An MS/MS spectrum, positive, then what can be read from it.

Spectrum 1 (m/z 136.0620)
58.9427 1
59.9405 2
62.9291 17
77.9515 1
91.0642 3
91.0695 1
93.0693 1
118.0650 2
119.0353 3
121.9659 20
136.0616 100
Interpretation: The ion is C5H6N5+. A better scan would help confirm this. It comes off at 61 s.

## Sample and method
Acquired on: Q Exactive
Sample: run type: blank
Dataset: BAAT knockout mouse metabolome
